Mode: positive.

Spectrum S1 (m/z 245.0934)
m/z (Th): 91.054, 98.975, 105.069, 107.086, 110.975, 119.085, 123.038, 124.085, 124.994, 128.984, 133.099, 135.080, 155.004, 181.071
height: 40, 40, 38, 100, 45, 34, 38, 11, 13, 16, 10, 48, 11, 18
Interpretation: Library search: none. Formula: undetermined. Small ions: 107.086 C8H11+, 91.054 C7H7+. Often a marker: 91.054 (benzyl or tropylium); isomers are possible. tR 355 s.

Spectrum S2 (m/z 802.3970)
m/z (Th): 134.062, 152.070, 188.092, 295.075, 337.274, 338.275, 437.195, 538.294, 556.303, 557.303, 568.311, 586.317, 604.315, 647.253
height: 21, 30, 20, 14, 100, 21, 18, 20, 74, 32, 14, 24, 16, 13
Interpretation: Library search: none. Formula: undetermined. tR 358 s.

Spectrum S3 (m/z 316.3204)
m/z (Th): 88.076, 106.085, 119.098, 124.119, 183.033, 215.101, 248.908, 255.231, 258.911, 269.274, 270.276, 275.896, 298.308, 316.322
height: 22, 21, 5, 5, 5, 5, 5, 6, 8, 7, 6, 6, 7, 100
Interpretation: Tentative composition C19H42NO2+. tR 366 s.

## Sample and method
Source: Homo sapiens
Mass spectrometer: maXis
Preparation in this study: Breast milk extracted with different solvents; C18 reversed-phase UHPLC, Bruker maXis Impact, positive mode LC-MS/MS.
Sample metadata: dilution factor: 1; material: breast milk; method: C18 RP-UHPLC, positive mode, maXis Impact
Study: Breast Milk metabolomics - Solvent Screen
